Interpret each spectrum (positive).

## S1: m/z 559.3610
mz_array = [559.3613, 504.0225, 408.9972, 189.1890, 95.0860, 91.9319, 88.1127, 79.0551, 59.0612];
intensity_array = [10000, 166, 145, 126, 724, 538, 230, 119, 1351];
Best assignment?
By mass alone: 95.0860 C7H11+, 88.1127 C5H14N+, 79.0551 C6H7+, 59.0612 C2H7N2+. Eluted at 6.5 min.

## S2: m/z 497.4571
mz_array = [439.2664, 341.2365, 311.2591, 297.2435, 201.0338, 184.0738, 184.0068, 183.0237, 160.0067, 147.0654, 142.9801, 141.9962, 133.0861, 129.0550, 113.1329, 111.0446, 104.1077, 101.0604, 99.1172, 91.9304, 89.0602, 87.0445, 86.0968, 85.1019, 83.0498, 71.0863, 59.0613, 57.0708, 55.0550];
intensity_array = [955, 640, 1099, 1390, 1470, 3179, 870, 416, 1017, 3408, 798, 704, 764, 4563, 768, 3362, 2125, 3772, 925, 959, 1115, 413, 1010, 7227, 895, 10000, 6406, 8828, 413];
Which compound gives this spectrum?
By mass alone: 113.1329 C8H17+, 104.1077 C5H14NO+, 99.1172 C7H15+, 89.0602 C4H9O2+, 86.0968 C5H12N+, 85.1019 C6H13+, 71.0863 C5H11+, 59.0613 C2H7N2+, 57.0708 C4H9+. Eluted at 6.5 min.

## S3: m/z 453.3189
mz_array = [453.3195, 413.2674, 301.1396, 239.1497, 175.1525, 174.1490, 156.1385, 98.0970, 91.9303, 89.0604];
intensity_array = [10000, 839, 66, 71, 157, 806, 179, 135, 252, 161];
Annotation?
Best ion formula, uncertain: C24H46NaO6+. A better scan would help confirm this. Eluted at 6.6 min.

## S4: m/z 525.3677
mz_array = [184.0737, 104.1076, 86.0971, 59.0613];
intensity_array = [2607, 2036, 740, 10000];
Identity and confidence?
Candidate ion formulas, none certain: C32H49N2O4+ 0.29. By mass alone: 104.1076 C5H14NO+, 86.0971 C5H12N+, 59.0613 C2H7N2+. Eluted at 6.5 min.

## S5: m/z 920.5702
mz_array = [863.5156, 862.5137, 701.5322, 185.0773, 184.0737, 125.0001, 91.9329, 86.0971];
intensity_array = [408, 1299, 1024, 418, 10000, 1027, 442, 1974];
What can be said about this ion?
Best ion formula, uncertain: C52H84NNaO9P+. This ion alone may not settle the call. Confidence 0.61. Eluted at 6.5 min.
Assigned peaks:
- 86.0971 C5H12N+

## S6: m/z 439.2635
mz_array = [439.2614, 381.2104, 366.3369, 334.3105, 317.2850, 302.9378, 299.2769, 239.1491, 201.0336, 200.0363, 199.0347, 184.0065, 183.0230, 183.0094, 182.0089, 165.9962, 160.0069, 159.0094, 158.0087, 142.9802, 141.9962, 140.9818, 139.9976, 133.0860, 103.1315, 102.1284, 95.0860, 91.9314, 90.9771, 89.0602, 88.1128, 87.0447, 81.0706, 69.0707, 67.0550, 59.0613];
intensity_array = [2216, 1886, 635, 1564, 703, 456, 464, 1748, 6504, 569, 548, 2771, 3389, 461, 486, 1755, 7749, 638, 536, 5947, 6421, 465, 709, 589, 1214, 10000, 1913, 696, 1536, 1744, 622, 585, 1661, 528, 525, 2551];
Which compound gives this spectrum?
Candidate ion formulas, none certain: C23H39N2O4S+ 0.19. By mass alone: 102.1284 C6H16N+, 95.0860 C7H11+, 89.0602 C4H9O2+, 88.1128 C5H14N+, 87.0447 C4H7O2+, 81.0706 C6H9+, 69.0707 C5H9+, 67.0550 C5H7+, 59.0613 C2H7N2+. Eluted at 6.5 min.

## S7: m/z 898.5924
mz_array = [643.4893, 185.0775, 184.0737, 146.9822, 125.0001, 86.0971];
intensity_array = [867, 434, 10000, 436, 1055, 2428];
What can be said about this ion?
Probably PC 44:10;O, C52H84NO9P, as [M+H]+. Confidence 0.83. Eluted at 6.5 min.
Assigned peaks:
- 86.0971 C5H12N+
- 125.0001 C2H6O4P+

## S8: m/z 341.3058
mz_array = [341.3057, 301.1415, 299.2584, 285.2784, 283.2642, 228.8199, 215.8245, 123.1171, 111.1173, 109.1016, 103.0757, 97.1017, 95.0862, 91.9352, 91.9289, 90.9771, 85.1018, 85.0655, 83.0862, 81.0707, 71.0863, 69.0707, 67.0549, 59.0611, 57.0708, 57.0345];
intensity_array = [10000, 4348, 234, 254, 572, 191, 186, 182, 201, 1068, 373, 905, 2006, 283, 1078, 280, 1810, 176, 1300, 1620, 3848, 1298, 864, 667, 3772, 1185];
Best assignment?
Best ion formula, uncertain: C21H41O3+. Possibly formed in the source. Confidence 0.79. Eluted at 6.6 min.
Assigned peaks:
- 57.0345 C3H5O+
- 57.0708 C4H9+
- 67.0549 C5H7+
- 69.0707 C5H9+
- 71.0863 C5H11+
- 81.0707 C6H9+
- 83.0862 C6H11+
- 85.0655 C5H9O+
- 85.1018 C6H13+
- 95.0862 C7H11+
- 97.1017 C7H13+
- 103.0757 C5H11O2+
- 109.1016 C8H13+
- 111.1173 C8H15+
- 123.1171 C9H15+
- 283.2642 C18H35O2+ loss of C3H6O
- 285.2784 C18H37O2+ loss of C3H4O
- 299.2584 C18H35O3+ loss of C3H6
- 341.3057 C21H41O3+ (precursor)

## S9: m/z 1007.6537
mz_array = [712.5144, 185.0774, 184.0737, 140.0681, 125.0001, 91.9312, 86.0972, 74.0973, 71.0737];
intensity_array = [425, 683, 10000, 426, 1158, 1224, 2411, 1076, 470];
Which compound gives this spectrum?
By mass alone: 86.0972 C5H12N+, 74.0973 C4H12N+. Eluted at 6.5 min.

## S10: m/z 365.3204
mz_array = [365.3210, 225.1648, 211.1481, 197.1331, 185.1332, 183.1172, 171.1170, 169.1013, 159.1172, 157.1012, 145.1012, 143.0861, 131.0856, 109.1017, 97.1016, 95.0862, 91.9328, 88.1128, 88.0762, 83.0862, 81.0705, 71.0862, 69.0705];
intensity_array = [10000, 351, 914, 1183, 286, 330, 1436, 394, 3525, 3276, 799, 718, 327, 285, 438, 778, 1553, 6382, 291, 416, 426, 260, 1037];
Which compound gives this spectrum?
Composition C27H41+; not identified further. This ion alone may not settle the call. Confidence 0.94. Eluted at 6.5 min.
Assigned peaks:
- 69.0705 C5H9+
- 71.0862 C5H11+
- 81.0705 C6H9+
- 83.0862 C6H11+
- 95.0862 C7H11+
- 97.1016 C7H13+
- 109.1017 C8H13+
- 131.0856 C10H11+
- 143.0861 C11H11+
- 145.1012 C11H13+
- 157.1012 C12H13+
- 159.1172 C12H15+
- 169.1013 C13H13+
- 171.1170 C13H15+
- 183.1172 C14H15+
- 185.1332 C14H17+
- 197.1331 C15H17+
- 211.1481 C16H19+
- 225.1648 C17H21+
- 365.3210 C27H41+ (precursor)

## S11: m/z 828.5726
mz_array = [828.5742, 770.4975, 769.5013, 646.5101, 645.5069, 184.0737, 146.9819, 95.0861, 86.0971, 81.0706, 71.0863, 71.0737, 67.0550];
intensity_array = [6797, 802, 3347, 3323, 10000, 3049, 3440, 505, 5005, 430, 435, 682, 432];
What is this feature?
A weak lead: PC 35:1;O2, C43H84NO10P, [M+Na]+. Confidence 0.58. Eluted at 6.6 min.
Assigned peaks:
- 67.0550 C5H7+
- 71.0863 C5H11+
- 81.0706 C6H9+
- 86.0971 C5H12N+
- 95.0861 C7H11+
- 146.9819 C2H5NaO4P+
- 769.5013 C40H75NaO10P+ loss of C3H9N
- 770.4975 C39H74NNaO10P+ loss of C4H10
- 828.5742 C43H84NNaO10P+ (precursor)

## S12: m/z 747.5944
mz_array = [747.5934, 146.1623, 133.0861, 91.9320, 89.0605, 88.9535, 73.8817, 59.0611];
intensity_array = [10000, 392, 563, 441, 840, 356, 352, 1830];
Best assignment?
Best ion formula, uncertain: C42H84O8P+. A better scan would help confirm this. Eluted at 6.5 min.

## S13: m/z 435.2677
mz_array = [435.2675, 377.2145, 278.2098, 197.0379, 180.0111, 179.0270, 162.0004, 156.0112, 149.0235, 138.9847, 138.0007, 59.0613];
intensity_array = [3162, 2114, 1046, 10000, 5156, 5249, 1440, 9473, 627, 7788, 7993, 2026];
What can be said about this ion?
Candidate ion formulas, none certain: C24H39N2O3S+ 0.20. By mass alone: 59.0613 C2H7N2+. Eluted at 6.5 min.

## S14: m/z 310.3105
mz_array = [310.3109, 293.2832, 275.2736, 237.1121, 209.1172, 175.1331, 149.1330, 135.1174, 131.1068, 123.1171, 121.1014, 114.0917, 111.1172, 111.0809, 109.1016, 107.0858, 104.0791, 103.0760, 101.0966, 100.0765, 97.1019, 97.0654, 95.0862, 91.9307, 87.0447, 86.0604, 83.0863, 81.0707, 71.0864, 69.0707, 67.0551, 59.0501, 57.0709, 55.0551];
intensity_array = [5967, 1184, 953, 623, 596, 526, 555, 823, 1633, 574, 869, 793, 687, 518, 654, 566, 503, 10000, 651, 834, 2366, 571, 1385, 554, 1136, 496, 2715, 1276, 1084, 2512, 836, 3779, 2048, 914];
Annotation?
Composition C20H40NO+; not identified further. Class: Fatty Acyls. Confidence 0.96. Eluted at 6.5 min.
Assigned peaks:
- 55.0551 C4H7+
- 57.0709 C4H9+
- 59.0501 C3H7O+
- 67.0551 C5H7+
- 69.0707 C5H9+
- 71.0864 C5H11+
- 81.0707 C6H9+
- 83.0863 C6H11+
- 86.0604 C4H8NO+
- 95.0862 C7H11+
- 97.0654 C6H9O+
- 97.1019 C7H13+
- 100.0765 C5H10NO+
- 101.0966 C6H13O+
- 107.0858 C8H11+
- 109.1016 C8H13+
- 111.0809 C7H11O+
- 111.1172 C8H15+
- 114.0917 C6H12NO+
- 121.1014 C9H13+
- 123.1171 C9H15+
- 135.1174 C10H15+
- 149.1330 C11H17+
- 275.2736 C20H35+ loss of H2O + NH3
- 293.2832 C20H37O+ loss of NH3
- 310.3109 C20H40NO+ (precursor)

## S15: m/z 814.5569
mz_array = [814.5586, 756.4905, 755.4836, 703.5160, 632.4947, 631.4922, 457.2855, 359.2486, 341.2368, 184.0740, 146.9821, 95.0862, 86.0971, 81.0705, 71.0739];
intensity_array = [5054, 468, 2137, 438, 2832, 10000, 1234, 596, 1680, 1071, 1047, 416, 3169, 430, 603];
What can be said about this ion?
A weak lead: PC 34:1;O2, C42H82NO10P, [M+Na]+. Confidence 0.53. Eluted at 6.6 min.
Assigned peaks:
- 81.0705 C6H9+
- 86.0971 C5H12N+
- 95.0862 C7H11+
- 146.9821 C2H5NaO4P+
- 755.4836 C39H73NaO10P+ loss of C3H9N
- 814.5586 C42H82NNaO10P+ (precursor)

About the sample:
Organism: Homo sapiens
Acquired on: Q-Exactive
Study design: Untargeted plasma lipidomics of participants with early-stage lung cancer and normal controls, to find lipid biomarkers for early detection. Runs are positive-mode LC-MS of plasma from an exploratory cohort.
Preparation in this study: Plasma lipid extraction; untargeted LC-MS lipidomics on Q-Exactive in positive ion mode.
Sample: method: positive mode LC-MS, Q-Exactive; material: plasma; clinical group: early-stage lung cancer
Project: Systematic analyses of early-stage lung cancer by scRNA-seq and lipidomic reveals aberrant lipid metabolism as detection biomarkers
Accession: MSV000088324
